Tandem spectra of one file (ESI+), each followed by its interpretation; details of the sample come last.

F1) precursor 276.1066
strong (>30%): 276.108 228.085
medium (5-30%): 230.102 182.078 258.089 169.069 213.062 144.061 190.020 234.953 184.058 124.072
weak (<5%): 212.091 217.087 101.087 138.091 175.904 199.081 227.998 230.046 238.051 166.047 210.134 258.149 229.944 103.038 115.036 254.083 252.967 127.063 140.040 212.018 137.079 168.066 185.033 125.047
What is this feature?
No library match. Tentative formulas, best first: C11H18NO7+, score 0.71. The first would be C11H17NO7 as [M+H]+. Assuming C11H18NO7+: fragments: 230.102 C10H16NO5+, 228.085 C10H14NO5+, 212.091 C10H14NO4+, 199.081 C6H15O7+, 184.058 C8H10NO4+, 169.069 C5H13O6+, 168.066 C8H10NO3+, 166.047 C8H8NO3+, 138.091 C8H12NO+, 137.079 C5H13O4+, 103.038 C4H7O3+. Mass differences fit CH2O2 to 230.102, CH2O2 + H2O to 212.091. RT 0.5 min.

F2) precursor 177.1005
strong (>30%): 160.075 [C10H10NO+]
medium (5-30%): 143.079 135.966 174.987 163.004 152.947 106.988 114.967 118.070 150.009 141.956 174.968 158.003
weak (<5%): 177.099
What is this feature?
C10H13N2O+; most likely C10H12N2O as [M+H]+. No structure assigned. Estimated probability 0.79. RT 0.7 min.

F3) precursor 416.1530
strong (>30%): 139.038 [C7H7O3+] 416.153 [C18H26NO10+ (precursor)] 116.070 [C5H10NO2+]
medium (5-30%): 301.089 [C13H17O8+] 140.042
Identity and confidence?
C18H26NO10+; most likely C18H25NO10 as [M+H]+. No structure assigned. Estimated probability 0.85. RT 0.7 min.

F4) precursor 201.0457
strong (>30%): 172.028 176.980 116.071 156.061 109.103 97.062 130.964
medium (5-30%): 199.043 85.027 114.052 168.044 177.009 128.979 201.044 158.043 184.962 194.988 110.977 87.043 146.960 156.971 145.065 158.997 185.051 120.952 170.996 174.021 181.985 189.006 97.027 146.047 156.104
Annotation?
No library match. No formula scored well. RT 0.8 min.

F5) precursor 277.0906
strong (>30%): 127.037 [C6H7O3+]
medium (5-30%): 231.048 [C9H11O7+] 234.951 252.965 85.025 232.051 90.053 109.031 155.013 246.030 173.028 [C3H9O8+] 128.042 227.019 243.021 265.007 85.085 99.043 [C5H7O2+] 194.910 216.961 259.187 110.029 199.023 [C8H7O6+] 198.958 272.171 171.966 207.030 [C10H7O5+] 97.028 [C5H5O2+] 216.030 255.032 160.971 [C4HO7+] 254.945 191.056 [C7H11O6+]
weak (<5%): 132.050 143.098 166.988 100.042
Which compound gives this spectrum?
Best ion formula, uncertain: C11H17O8+. Estimated probability 0.58. RT 1.2 min.

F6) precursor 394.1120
strong (>30%): 268.078 177.052 [C10H9O3+] 124.038 [C6H6NO2+]
medium (5-30%): 127.038 [C6H7O3+] 394.112 [C18H20NO9+ (precursor)] 287.054 [C15H11O6+] 121.062 269.082 211.017 249.058 [C9H13O8+] 85.026 250.066 392.157 86.095 [C5H12N+] 262.003 330.088 128.041 135.081 225.040 [C10H9O6+] 183.061 353.086 [C16H17O9+] 202.065 [C15H8N+] 392.214 125.042 91.990 124.119 289.052 [C11H13O9+] 361.077 194.073 307.126 159.028 [C6H7O5+] 208.032 209.114 [C12H17O3+] 245.035 275.076 [C11H15O8+] 103.032
What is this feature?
C18H20NO9+; most likely C18H19NO9 as [M+H]+. No structure assigned. This scan alone may not settle the call. Estimated probability 0.84. RT 1.6 min.
Structure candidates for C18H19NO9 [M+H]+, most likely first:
  Cc1occc(=O)c1OC1OC(COC(=O)c2cccnc2)C(O)C(O)C1O (in silico) (0.18)
  none of these (0.82)

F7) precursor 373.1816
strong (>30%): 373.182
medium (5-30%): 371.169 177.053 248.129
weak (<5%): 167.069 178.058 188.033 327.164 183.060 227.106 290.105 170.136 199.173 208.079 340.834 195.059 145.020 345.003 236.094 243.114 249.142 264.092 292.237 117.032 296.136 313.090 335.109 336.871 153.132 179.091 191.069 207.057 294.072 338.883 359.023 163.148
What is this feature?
Best ion formula, uncertain: C16H30NaO8+. Another ion of the same compound would help confirm this. RT 1.8 min.

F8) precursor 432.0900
strong (>30%): 432.090 [C18H19NNaO10+ (precursor)] 184.036 [C9H7NNaO2+]
medium (5-30%): 162.053 [C9H8NO2+] 388.101 [C17H19NNaO8+] 346.091 207.063 185.041 430.085 346.064
weak (<5%): 254.039 [C12H9NNaO4+] 347.090 238.031 [C8H9NNaO6+] 167.104 422.072 398.056 147.043 [C9H7O2+] 210.068 219.024 231.042 84.030 153.125 163.041 160.019 361.010 429.283 145.051 107.087 265.109 398.084 414.086 324.835 169.122 183.957 267.885 395.232 161.131 [C12H17+]
Best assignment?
C18H19NNaO10+; most likely C18H19NO10 as [M+Na]+. No structure assigned. Another ion of the same compound would help confirm this. Estimated probability 0.70. RT 2.0 min.

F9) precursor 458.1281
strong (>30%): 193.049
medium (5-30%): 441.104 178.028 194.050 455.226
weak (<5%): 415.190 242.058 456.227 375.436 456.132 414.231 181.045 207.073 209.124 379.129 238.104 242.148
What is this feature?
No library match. No formula scored well. Mass differences fit NH3 to 441.104. RT 2.2 min.

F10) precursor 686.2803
strong (>30%): 686.281 [C35H44NO13+ (precursor)] 177.053 [C10H9O3+]
medium (5-30%): 178.058 152.105 [C9H14NO+] 121.063 [C8H9O+] 145.026 [C9H5O2+] 339.102 207.062 489.201 [C33H29O4+]
weak (<5%): 325.107 [C19H17O5+] 490.202 180.077 201.050 177.017 [C9H5O4+] 321.088 340.118 668.281 683.230 175.041
What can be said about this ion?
C35H44NO13+; most likely C35H43NO13 as [M+H]+. No structure assigned. Estimated probability 0.74. RT 2.5 min.

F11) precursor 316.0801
strong (>30%): 316.081 [C16H14NO6+ (precursor)] 301.056
medium (5-30%): 300.049 [C15H10NO6+] 286.030 [C14H8NO6+] 149.059 [C9H9O2+] 273.056 245.066 258.039 [C13H8NO5+] 230.041 [C12H8NO4+]
weak (<5%): 302.060 244.058 [C13H10NO4+] 302.012 227.064 272.058 254.036 216.025 167.074 228.032 212.030 135.137 285.017 229.037 271.045 121.062 269.184 287.037 259.046 111.118 295.074
Which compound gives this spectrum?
C16H14NO6+; most likely C16H13NO6 as [M+H]+. No structure assigned. Estimated probability 0.77. RT 2.5 min.

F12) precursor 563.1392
strong (>30%): 177.053 [C10H9O3+]
medium (5-30%): 145.028 [C9H5O2+] 178.056 317.063 [C16H13O7+]
weak (<5%): 117.034 149.058 369.081
Which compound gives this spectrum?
Best ion formula, uncertain: C26H27O14+. Estimated probability 0.82. RT 3.0 min.
Structure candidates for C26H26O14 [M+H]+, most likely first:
  COc1cc(C=CC(=O)OC(C(=O)O)C(O)C(OC(=O)C=Cc2ccc(O)c(OC)c2)C(O)C(=O)O)ccc1O (0.26)
  COc1cc(C=CC(=O)OC(C(=O)O)C(O)C(O)C(OC(=O)C=Cc2ccc(O)c(OC)c2)C(=O)O)ccc1O (in silico) (0.09)
  none of these (0.65)

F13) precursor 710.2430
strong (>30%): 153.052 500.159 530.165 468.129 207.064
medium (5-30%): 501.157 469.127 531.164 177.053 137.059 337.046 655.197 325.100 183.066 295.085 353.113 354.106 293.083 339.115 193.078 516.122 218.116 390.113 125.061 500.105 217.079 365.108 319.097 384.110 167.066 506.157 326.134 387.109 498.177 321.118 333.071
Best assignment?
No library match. Tentative formulas, best first: C36H40NO14+, score 0.13. RT 3.2 min.

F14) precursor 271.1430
strong (>30%): 134.058 [C8H8NO+] 271.142 [C16H19N2O2+ (precursor)]
medium (5-30%): 135.063 105.031 249.092 119.090 257.032 116.052 178.998 192.026 215.021
weak (<5%): 184.047 266.031 201.051 248.090 253.006 268.140 183.080 [C13H11O+] 106.065 [C7H8N+] 196.098 265.031 116.985 191.023 249.772 261.088 79.053 248.950 160.992 249.298
Which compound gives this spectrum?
Best ion formula, uncertain: C16H19N2O2+. Estimated probability 0.60. RT 3.7 min.

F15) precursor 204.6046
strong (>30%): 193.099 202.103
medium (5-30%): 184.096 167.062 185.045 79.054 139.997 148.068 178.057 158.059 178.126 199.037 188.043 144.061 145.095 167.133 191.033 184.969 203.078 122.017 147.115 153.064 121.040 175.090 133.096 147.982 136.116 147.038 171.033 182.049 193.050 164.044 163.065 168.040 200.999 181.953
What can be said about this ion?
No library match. No formula scored well. RT 4.1 min.

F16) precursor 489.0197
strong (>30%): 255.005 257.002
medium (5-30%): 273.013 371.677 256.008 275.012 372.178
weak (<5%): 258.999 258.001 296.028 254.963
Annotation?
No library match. Tentative formulas, best first: C21H14O12P+, score 0.10. RT 4.5 min.

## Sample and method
Species: Citrus sinensis
Instrument: maXis 4G
Preparation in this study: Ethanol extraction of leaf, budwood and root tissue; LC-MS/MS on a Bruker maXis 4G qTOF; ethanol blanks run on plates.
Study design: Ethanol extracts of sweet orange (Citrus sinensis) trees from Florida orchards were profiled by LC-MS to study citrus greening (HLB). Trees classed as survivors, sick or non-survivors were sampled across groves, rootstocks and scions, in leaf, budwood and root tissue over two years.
Strain: Valencia scion
Genotype: rootstock Swingle
Extract: ethanol
Material: Roots
Disease rating: 5
Setting: orchard grove
Project: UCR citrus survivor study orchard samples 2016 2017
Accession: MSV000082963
